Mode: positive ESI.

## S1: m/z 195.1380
- LARGE (over 15%): 195.1383 [precursor] 177.1275 [C12H17O+ loss of H2O] 149.1326 [C11H17+ loss of CH2O2] 137.0962 [C9H13O+ loss of C3H6O] 135.0441 121.1013 [C9H13+ loss of C3H6O2] 119.0855 [C9H11+ loss of C3H8O2] 113.9638 89.0598 58.0656
- SMALL (up to 15%): 159.1170 [C12H15+ loss of 2 H2O] 136.0475 135.1170 [C10H15+ loss of C2H4O2] 131.9743 111.0805 [C7H11O+ loss of C5H8O] 109.1013 [C8H13+ loss of C4H6O2] 107.0856 [C8H11+ loss of C4H8O2] 107.0494 [C7H7O+ loss of C5H12O] 95.0857 [C7H11+] 93.0699 [C7H9+] 85.0650 [C5H9O+] 67.0543 [C5H7+]
ID: Ion C12H19O2+, likely [M+H]+ of C12H18O2; structure open. It comes off at 2.8 min.

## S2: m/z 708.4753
- LARGE (over 15%): 177.1124 [C8H17O4+] 133.0860 [C6H13O3+] 89.0597 [C4H9O2+] 87.0440 [C4H7O2+] 59.0496 [C3H7O+]
- SMALL (up to 15%): 447.3476 191.1278 147.1007 131.0703 103.0754 [C5H11O2+] 101.0595 [C5H9O2+]
ID: Ion C32H70NO15+, likely [M+NH4]+ of C32H66O15; structure open. Likely class: Organooxygen compounds. It comes off at 2.7 min.

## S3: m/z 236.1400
- LARGE (over 15%): 236.1415 [precursor] 142.1228 [C8H16NO+ loss of C3H7ClO] 136.0525 [C5H11ClNO+]
- SMALL (up to 15%): 180.0788 [C7H15ClNO2+ loss of C4H8] 123.1169 [C9H15+] 96.0211 [C2H7ClNO+]
ID: Best ion formula, uncertain: C11H23ClNO2+. This scan alone may not settle the call. It comes off at 2.9 min.

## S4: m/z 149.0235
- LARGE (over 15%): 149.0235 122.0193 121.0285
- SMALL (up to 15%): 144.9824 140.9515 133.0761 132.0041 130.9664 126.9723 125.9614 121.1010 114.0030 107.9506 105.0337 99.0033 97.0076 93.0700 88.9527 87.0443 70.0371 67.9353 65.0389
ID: The ion is C8H5O3+. This scan alone may not settle the call. It comes off at 2.7 min.

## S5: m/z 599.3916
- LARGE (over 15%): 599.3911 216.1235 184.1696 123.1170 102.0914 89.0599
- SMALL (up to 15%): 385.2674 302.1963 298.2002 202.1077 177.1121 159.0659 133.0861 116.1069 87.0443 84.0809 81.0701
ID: By mass alone: 133.0861 C6H13O3+, 123.1170 C9H15+, 102.0914 C5H12NO+, 89.0599 C4H9O2+, 87.0443 C4H7O2+, 84.0809 C5H10N+, 81.0701 C6H9+. Possible markers: 89.0599 (polyethylene glycol unit). Ranked ion formulas (unconfirmed): C31H55N2O9+ (90% of fragment height). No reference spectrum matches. It comes off at 2.8 min.

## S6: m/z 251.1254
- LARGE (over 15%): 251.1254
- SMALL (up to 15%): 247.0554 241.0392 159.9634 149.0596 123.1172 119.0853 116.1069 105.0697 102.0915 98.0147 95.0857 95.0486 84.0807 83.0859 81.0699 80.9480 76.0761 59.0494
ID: By mass alone: 123.1172 C9H15+, 102.0915 C5H12NO+, 95.0857 C7H11+, 84.0807 C5H10N+, 83.0859 C6H11+, 81.0699 C6H9+, 76.0761 C3H10NO+, 59.0494 C3H7O+. Formula: undetermined. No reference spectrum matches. It comes off at 2.8 min.

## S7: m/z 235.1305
- LARGE (over 15%): 235.1307 [precursor]
- SMALL (up to 15%): 191.1030 179.1064 [C11H15O2+ loss of CH5NaO] 173.0811 133.0650 [C9H9O+] 123.0440 [C7H7O2+] 102.0914 86.0602 59.0497 [C3H7O+] 57.0704 [C4H9+]
ID: Best ion formula, uncertain: C12H20NaO3+. The call may need more than this one scan. It comes off at 2.8 min.
Candidates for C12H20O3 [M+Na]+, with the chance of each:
- Dihydrojasmonic Acid, CCCCCC1C(=O)CCC1CC(=O)O (0.13)
- something else (0.87)

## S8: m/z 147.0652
- LARGE (over 15%): 147.0653 [precursor] 124.0150 123.9644 111.0443 [C6H7O2+ loss of 2 H2O] 103.0391 [C4H7O3+ loss of C2H4O] 85.0286 [C4H5O2+ loss of C2H6O2] 83.0493 [C5H7O+ loss of CH2O2 + H2O] 71.0496 [C4H7O+ loss of C2H4O3] 69.0339 [C4H5O+ loss of C2H6O3]
- SMALL (up to 15%): 142.0258 122.0194 119.0494 104.0456 99.0442 [C5H7O2+ loss of CH4O2] 91.0543 88.9528 84.9600 81.0337 [C5H5O+ loss of CH6O3] 64.9277 61.0290 [C2H5O2+ loss of C4H6O2] 57.0340 [C3H5O+ loss of C3H6O3] 55.0548 [C4H7+ loss of C2H4O4]
ID: The ion is C6H11O4+. It comes off at 2.8 min.
Candidates, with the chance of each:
- Isosorbide, OC1COC2C(O)COC12 as [M+H]+ (0.21)
- 1,5-anhydro-glucitol, OCC1OCC(O)C(O)C1O as [M+H-H2O]+ (0.08)
- Arabino-2-deoxyhexose, OCC1OC(O)CC(O)C1O as [M+H-H2O]+ (0.07)
- 2-[(1R)-1,2-dihydroxyethyl]oxolane-3,4-diol, OCC(O)C1OCC(O)C1O as [M+H-H2O]+ (0.05)
- 5-[(1R)-1,2-dihydroxyethyl]oxolane-2,4-diol, OCC(O)C1OC(O)CC1O as [M+H-H2O]+ (0.03)
- something else (0.56)

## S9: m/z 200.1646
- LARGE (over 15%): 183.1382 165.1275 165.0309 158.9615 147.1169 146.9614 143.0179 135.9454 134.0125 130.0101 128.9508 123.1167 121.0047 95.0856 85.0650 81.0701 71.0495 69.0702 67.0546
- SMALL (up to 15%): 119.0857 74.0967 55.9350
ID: Best ion formula, uncertain: C11H22NO2+. Much of the strong signal is not assigned to this ion. It comes off at 2.7 min.

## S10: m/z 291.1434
- LARGE (over 15%): 119.0705 [C5H11O3+] 101.0596 [C5H9O2+] 87.0443 [C4H7O2+] 69.0338 [C4H5O+] 59.0496 [C3H7O+]
- SMALL (up to 15%): 240.9142 171.1382 [C10H19O2+] 155.0704 [C8H11O3+] 75.9477 70.9297
ID: [M+H]+ of C13H22O7; best candidate, uncertain: COC(=O)CC(C)OC(=O)CC(C)OC(=O)CC(C)O. Likely class: Carboxylic acids and derivatives. It comes off at 2.7 min.
Candidates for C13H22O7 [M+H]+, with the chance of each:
- COC(=O)CC(C)OC(=O)CC(C)OC(=O)CC(C)O (0.53)
- 3-[3-(4-hydroxybutanoyloxy)pentanoyloxy]butanoic acid, CCC(CC(=O)OC(C)CC(=O)O)OC(=O)CCCO (0.04)
- something else (0.43)

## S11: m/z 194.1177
- LARGE (over 15%): 194.1177 [precursor] 135.0441 [C8H7O2+ loss of C3H9N] 58.0656 [C3H8N+]
- SMALL (up to 15%): 136.0474 107.0494 [C7H7O+ loss of C4H9NO] 89.0598
ID: Ion C11H16NO2+, likely [M]+ of C11H16NO2; structure open. It comes off at 2.9 min.
Candidates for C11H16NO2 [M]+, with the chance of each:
- (4-carboxyphenyl)methyl-trimethylazanium, C[N+](C)(C)Cc1ccc(C(=O)O)cc1 (0.57)
- (3-carboxyphenyl)methyl-trimethylazanium, C[N+](C)(C)Cc1cccc(C(=O)O)c1 (0.06)
- something else (0.37)

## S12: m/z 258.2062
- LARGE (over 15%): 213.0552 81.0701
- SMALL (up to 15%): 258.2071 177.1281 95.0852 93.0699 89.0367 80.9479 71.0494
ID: Best ion formula, uncertain: C14H28NO3+. Much of the strong signal is not assigned to this ion. It comes off at 2.8 min.

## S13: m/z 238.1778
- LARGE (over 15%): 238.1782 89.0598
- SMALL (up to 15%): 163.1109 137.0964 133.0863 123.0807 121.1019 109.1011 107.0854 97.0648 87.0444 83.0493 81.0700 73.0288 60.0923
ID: By mass alone: 133.0863 C6H13O3+, 89.0598 C4H9O2+, 87.0444 C4H7O2+, 73.0288 C3H5O2+. Possible markers: 133.0863 (polyethylene glycol unit), 89.0598 (polyethylene glycol unit). Formula: undetermined. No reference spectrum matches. It comes off at 2.9 min.

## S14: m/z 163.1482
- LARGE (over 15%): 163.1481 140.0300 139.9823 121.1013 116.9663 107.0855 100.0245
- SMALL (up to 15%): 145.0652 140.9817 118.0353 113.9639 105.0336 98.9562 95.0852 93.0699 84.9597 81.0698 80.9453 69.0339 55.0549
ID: The ion is C12H19+. This scan alone may not settle the call. Much of the strong signal is not assigned to this ion. It comes off at 2.8 min.

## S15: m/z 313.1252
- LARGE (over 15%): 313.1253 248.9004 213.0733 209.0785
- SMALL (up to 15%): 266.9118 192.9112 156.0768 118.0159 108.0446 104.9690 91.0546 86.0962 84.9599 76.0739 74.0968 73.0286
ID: The ion is C13H22NaO7+. This scan alone may not settle the call. It comes off at 2.7 min.

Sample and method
Source given for the study: environmental samples
Instrument: Q Exactive
Study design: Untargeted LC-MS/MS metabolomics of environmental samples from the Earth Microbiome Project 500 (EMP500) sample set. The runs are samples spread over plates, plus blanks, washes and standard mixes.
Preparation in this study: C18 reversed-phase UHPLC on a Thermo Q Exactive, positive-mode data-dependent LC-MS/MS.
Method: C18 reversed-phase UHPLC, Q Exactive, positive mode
Project: EMP 500 Metabolomics
Repository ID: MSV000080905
